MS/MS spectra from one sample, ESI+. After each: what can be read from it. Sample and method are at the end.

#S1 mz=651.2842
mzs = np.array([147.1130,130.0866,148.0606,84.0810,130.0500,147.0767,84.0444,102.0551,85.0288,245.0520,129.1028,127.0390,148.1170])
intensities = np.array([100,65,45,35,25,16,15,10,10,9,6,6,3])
Tentative composition C26H39N10O10+. Another ion of the same compound would help confirm this. RT 20 s.
Peak formulas, by exact mass: 245.0520 C7H9N4O6+; 148.0606 C5H10NO4+; 147.1130 C6H15N2O2+; 147.0767 C5H11N2O3+; 130.0866 C6H12NO2+; 130.0500 C5H8NO3+; 129.1028 C6H13N2O+; 127.0390 C6H7O3+; 102.0551 C4H8NO2+; 85.0288 C4H5O2+; 84.0810 C5H10N+; 84.0444 C4H6NO+

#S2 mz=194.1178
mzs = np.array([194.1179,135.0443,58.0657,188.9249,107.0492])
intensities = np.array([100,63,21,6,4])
Tentatively (4-carboxyphenyl)methyl-trimethylazanium, C[N+](C)(C)Cc1ccc(C(=O)O)cc1 (C11H16NO2, [M]+). RT 2 s.
Possible structures for C11H16NO2 [M]+ (probability): 0.57 (4-carboxyphenyl)methyl-trimethylazanium, C[N+](C)(C)Cc1ccc(C(=O)O)cc1; 0.06 (3-carboxyphenyl)methyl-trimethylazanium, C[N+](C)(C)Cc1cccc(C(=O)O)c1; 0.37 something else
Peak formulas, by exact mass: 194.1179 C11H16NO2+ (precursor); 135.0443 C8H7O2+ (C3H9N lost); 107.0492 C7H7O+ (C4H9NO lost); 58.0657 C3H8N+

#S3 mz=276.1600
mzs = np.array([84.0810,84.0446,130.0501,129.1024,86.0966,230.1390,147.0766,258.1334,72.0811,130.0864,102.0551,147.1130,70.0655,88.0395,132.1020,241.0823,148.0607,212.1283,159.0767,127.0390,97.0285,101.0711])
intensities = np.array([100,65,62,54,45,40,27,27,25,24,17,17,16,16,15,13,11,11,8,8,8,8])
Tentative composition C16H22NO3+. RT 20 s.
Peak formulas, by exact mass: 212.1283 C11H18NO3+ (C5H4 lost); 132.1020 C6H14NO2+; 130.0864 C6H12NO2+; 130.0501 C5H8NO3+; 127.0390 C6H7O3+; 102.0551 C4H8NO2+; 97.0285 C5H5O2+; 88.0395 C3H6NO2+; 86.0966 C5H12N+; 84.0810 C5H10N+; 84.0446 C4H6NO+; 72.0811 C4H10N+; 70.0655 C4H8N+

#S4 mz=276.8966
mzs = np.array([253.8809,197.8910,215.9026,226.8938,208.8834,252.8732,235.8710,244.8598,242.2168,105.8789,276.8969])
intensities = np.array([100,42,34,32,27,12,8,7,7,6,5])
Reads as inorganic or metal-containing ion. RT 3 s.

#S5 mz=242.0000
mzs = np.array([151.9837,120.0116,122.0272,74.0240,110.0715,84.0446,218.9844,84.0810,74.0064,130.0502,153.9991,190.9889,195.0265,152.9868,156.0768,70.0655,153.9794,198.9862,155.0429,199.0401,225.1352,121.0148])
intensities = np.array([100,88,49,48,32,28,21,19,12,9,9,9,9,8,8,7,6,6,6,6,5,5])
Reads as inorganic or metal-containing ion. A better scan would help confirm this. RT 14 s.

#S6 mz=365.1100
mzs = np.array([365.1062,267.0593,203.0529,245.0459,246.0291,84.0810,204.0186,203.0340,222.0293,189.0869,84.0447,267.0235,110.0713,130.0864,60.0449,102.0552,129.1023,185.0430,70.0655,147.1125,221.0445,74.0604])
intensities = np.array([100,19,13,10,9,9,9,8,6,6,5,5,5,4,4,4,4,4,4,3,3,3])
Small ions: 147.1125 C6H15N2O2+, 130.0864 C6H12NO2+, 129.1023 C6H13N2O+, 110.0713 C5H8N3+, 102.0552 C4H8NO2+, 84.0810 C5H10N+, 84.0447 C4H6NO+, 74.0604 C3H8NO+, 70.0655 C4H8N+, 60.0449 C2H6NO+. RT 18 s.

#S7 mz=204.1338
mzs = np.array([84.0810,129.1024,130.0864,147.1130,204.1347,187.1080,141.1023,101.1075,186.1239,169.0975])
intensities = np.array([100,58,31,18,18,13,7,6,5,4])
Tentatively GK dipeptide, NCCCCC(NC(=O)CN)C(=O)O or a related isomer (C8H17N3O3, [M+H]+). Likely class: Carboxylic acids and derivatives. RT 14 s.
Possible structures for C8H17N3O3 [M+H]+ (probability): 0.51 GK dipeptide, NCCCCC(NC(=O)CN)C(=O)O; 0.10 lysylglycine, NCCCCC(N)C(=O)NCC(=O)O; 0.39 something else
Peak formulas, by exact mass: 204.1347 C8H18N3O3+ (precursor); 187.1080 C8H15N2O3+ (NH3 lost); 186.1239 C8H16N3O2+ (H2O lost); 147.1130 C6H15N2O2+ (C2H3NO lost); 141.1023 C7H13N2O+ (CH5NO2 lost); 130.0864 C6H12NO2+ (C2H6N2O lost); 129.1024 C6H13N2O+ (C2H5NO2 lost); 101.1075 C5H13N2+; 84.0810 C5H10N+

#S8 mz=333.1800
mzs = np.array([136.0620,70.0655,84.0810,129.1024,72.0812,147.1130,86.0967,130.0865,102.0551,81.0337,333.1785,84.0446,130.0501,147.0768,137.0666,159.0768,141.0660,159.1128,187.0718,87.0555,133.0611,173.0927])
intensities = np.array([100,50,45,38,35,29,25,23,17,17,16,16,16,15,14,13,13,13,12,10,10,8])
Tentative composition C13H25N4O6+. RT 19 s.
Peak formulas, by exact mass: 333.1785 C13H25N4O6+ (precursor); 187.0718 C7H11N2O4+; 173.0927 C7H13N2O3+; 159.1128 C7H15N2O2+; 159.0768 C6H11N2O3+; 147.1130 C6H15N2O2+; 147.0768 C5H11N2O3+; 141.0660 C6H9N2O2+; 133.0611 C4H9N2O3+; 130.0865 C6H12NO2+; 130.0501 C5H8NO3+; 129.1024 C6H13N2O+; 102.0551 C4H8NO2+; 87.0555 C3H7N2O+; 86.0967 C5H12N+; 84.0810 C5H10N+; 84.0446 C4H6NO+; 81.0337 C5H5O+; 72.0812 C4H10N+; 70.0655 C4H8N+

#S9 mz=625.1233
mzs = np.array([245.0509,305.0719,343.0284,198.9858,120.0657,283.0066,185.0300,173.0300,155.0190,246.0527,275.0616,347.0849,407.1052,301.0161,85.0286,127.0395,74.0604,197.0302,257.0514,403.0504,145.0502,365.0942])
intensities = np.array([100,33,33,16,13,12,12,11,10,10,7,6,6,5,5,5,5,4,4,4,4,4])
Small ions: 127.0395 C6H7O3+, 120.0657 C4H10NO3+, 85.0286 C4H5O2+, 74.0604 C3H8NO+. RT 19 s.

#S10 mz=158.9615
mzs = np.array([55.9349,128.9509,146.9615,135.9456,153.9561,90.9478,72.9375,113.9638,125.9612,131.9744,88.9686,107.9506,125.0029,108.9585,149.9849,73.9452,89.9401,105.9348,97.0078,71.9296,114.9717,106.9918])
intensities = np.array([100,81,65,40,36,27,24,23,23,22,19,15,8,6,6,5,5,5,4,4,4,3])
Reads as inorganic or metal-containing ion. RT 2 s.

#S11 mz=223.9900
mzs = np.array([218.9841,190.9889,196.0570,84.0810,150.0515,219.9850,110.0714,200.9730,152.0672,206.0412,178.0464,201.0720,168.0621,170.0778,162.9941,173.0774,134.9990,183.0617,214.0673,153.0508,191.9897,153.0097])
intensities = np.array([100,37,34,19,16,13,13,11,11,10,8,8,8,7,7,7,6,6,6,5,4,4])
Not annotated. RT 14 s.

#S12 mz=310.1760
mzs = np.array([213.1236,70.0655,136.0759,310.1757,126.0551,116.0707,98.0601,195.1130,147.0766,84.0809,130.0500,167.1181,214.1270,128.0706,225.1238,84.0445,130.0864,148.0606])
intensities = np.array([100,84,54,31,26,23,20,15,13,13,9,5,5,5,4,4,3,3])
Tentatively Pro-Pro-Pro, O=C(O)C1CCCN1C(=O)C1CCCN1C(=O)C1CCCN1 or a related isomer (C15H23N3O4, [M+H]+). Likely class: Polypeptides. RT 21 s.
Possible structures for C15H23N3O4 [M+H]+ (probability): 0.70 Pro-Pro-Pro, O=C(O)C1CCCN1C(=O)C1CCCN1C(=O)C1CCCN1; 0.30 something else
Peak formulas, by exact mass: 310.1757 C15H24N3O4+ (precursor); 225.1238 C11H17N2O3+ (C4H7NO lost); 213.1236 C10H17N2O3+ (C5H7NO lost); 195.1130 C10H15N2O2+; 167.1181 C9H15N2O+; 147.0766 C5H11N2O3+; 136.0759 C8H10NO+; 130.0500 C5H8NO3+; 128.0706 C6H10NO2+; 126.0551 C6H8NO2+; 116.0707 C5H10NO2+; 98.0601 C5H8NO+; 84.0809 C5H10N+; 70.0655 C4H8N+

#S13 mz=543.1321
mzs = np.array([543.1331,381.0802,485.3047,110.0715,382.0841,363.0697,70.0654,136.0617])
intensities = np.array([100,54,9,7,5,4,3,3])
C21H28NaO15+; most likely C21H28O15 as [M+Na]+. No structure assigned. A better scan would help confirm this. RT 16 s.
Peak formulas, by exact mass: 543.1331 C21H28NaO15+ (precursor); 381.0802 C15H18NaO10+; 363.0697 C15H16NaO9+

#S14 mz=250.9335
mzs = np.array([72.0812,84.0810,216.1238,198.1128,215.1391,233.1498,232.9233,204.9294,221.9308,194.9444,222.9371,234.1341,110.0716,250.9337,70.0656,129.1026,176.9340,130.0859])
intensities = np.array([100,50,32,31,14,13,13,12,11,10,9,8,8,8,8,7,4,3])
Reads as inorganic or metal-containing ion. A better scan would help confirm this. RT 13 s.

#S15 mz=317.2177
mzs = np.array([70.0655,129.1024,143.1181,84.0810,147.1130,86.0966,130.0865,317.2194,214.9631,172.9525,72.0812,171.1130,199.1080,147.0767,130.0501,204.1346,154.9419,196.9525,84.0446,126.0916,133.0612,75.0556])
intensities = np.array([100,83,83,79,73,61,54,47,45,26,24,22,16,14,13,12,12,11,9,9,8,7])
Tentatively isoleucylglycyllysine, CCC(C)C(N)C(=O)NCC(=O)NC(CCCCN)C(=O)O or a related isomer (C14H28N4O4, [M+H]+). Likely class: Polypeptides. RT 20 s.
Possible structures for C14H28N4O4 [M+H]+ (probability): 0.09 leucylglycyllysine, CC(C)CC(N)C(=O)NCC(=O)NC(CCCCN)C(=O)O; 0.07 isoleucylglycyllysine, CCC(C)C(N)C(=O)NCC(=O)NC(CCCCN)C(=O)O; 0.04 glycylisoleucyllysine, CCC(C)C(NC(=O)CN)C(=O)NC(CCCCN)C(=O)O; 0.80 something else
Peak formulas, by exact mass: 317.2194 C14H29N4O4+ (precursor); 204.1346 C8H18N3O3+; 199.1080 C9H15N2O3+; 171.1130 C8H15N2O2+; 147.1130 C6H15N2O2+; 147.0767 C5H11N2O3+; 143.1181 C7H15N2O+; 133.0612 C4H9N2O3+; 130.0865 C6H12NO2+; 130.0501 C5H8NO3+; 129.1024 C6H13N2O+; 126.0916 C7H12NO+; 86.0966 C5H12N+; 84.0810 C5H10N+; 84.0446 C4H6NO+; 75.0556 C2H7N2O+; 72.0812 C4H10N+; 70.0655 C4H8N+

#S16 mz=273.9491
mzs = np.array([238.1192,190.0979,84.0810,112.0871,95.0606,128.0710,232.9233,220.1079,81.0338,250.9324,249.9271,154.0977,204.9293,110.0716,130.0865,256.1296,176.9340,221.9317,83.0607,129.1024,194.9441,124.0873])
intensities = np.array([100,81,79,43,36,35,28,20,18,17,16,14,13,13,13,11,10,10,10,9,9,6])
Reads as inorganic or metal-containing ion. A better scan would help confirm this. RT 13 s.

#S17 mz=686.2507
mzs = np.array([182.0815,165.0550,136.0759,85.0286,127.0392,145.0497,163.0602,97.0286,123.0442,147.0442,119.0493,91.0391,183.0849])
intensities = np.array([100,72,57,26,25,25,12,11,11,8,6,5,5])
Tentative composition C26H41N5NaO15+. Another ion of the same compound would help confirm this. RT 21 s.
Peak formulas, by exact mass: 182.0815 C9H12NO3+; 165.0550 C9H9O3+; 147.0442 C9H7O2+; 136.0759 C8H10NO+; 127.0392 C6H7O3+; 123.0442 C7H7O2+; 119.0493 C8H7O+; 97.0286 C5H5O2+; 91.0391 C3H7O3+; 85.0286 C4H5O2+

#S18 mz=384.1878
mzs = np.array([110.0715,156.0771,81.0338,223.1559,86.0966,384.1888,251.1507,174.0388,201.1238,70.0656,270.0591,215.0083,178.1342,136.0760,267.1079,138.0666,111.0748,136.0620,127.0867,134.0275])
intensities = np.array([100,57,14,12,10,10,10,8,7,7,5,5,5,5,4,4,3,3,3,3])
Tentatively CC(C)CC(NC(=O)C(Cc1cnc[nH]1)NC(=O)C(N)CC(=O)O)C(=O)O or a related isomer (C16H25N5O6, [M+H]+). Likely class: Polypeptides. RT 22 s.
Peak formulas, by exact mass: 384.1888 C16H26N5O6+ (precursor); 251.1507 C12H19N4O2+; 223.1559 C11H19N4O+; 201.1238 C9H17N2O3+; 178.1342 C10H16N3+; 156.0771 C6H10N3O2+; 138.0666 C6H8N3O+; 136.0760 C8H10NO+; 110.0715 C5H8N3+; 86.0966 C5H12N+; 81.0338 C5H5O+; 70.0656 C4H8N+

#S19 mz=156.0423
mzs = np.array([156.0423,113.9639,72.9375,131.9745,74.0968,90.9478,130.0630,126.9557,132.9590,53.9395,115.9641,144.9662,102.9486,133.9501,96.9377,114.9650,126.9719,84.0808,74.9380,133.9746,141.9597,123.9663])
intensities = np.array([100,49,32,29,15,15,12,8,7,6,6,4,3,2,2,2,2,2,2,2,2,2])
Reads as inorganic or metal-containing ion. A better scan would help confirm this. RT 3 s.

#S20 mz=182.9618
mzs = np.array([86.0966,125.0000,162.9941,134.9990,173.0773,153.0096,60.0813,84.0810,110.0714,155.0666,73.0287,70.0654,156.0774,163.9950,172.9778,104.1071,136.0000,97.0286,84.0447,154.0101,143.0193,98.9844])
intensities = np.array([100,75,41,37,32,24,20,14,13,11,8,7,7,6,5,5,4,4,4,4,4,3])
Unassigned. RT 14 s.

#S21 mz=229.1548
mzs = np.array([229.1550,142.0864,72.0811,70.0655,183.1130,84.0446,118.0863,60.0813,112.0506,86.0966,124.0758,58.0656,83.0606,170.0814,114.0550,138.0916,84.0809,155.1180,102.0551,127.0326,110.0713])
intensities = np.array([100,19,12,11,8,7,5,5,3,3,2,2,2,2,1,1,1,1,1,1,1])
Likely Tmap, CC(C(=O)N1CCCC1C(=O)[O-])[N+](C)(C)C (C11H21N2O3, [M]+). Likely class: Carboxylic acids and derivatives. RT 21 s.
Possible structures for C11H20N2O3 [M]+ (probability): 0.72 Tmap, CC(C(=O)N1CCCC1C(=O)[O-])[N+](C)(C)C; 0.28 something else
Peak formulas, by exact mass: 229.1550 C11H21N2O3+ (precursor); 183.1130 C9H15N2O2+ (C2H6O lost); 170.0814 C8H12NO3+ (C3H9N lost); 155.1180 C8H15N2O+ (C3H6O2 lost); 142.0864 C7H12NO2+ (C4H9NO lost); 138.0916 C8H12NO+ (C3H9NO2 lost); 124.0758 C7H10NO+; 118.0863 C5H12NO2+; 114.0550 C5H8NO2+; 86.0966 C5H12N+; 84.0809 C5H10N+; 84.0446 C4H6NO+; 83.0606 C4H7N2+; 72.0811 C4H10N+; 70.0655 C4H8N+ pyrrolinium (proline/pyrrolidine immonium); 60.0813 C3H10N+ protonated trimethylamine; 58.0656 C3H8N+

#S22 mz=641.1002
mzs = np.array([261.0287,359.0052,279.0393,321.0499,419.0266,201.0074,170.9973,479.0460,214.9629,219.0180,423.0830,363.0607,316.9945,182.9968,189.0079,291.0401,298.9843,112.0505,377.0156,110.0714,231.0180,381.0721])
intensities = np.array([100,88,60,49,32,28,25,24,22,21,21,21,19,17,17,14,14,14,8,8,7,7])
Ranked ion formulas (unconfirmed): C19H27N6O15P2+ (100% of fragment height). If right, neutral C19H26N6O15P2, [M+H]+. If C19H27N6O15P2+: fragments: 182.9968 C4H9O4P2+, 170.9973 C3H9O4P2+, 112.0505 C4H6N3O+, 110.0714 C5H8N3+. Precursor loses C6H10O5 to 479.0460, C12H20O10 to 316.9945. RT 19 s.

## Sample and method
Source: Mus musculus
Mass spectrometer: Q Exactive
Preparation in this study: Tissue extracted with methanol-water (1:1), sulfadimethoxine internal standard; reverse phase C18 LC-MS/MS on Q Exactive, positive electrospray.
Extract: methanol-water (1:1)
Material: jejunum
Method: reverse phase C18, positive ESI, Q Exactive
Dataset: ABX 3D Mouse Plates 1-16
MassIVE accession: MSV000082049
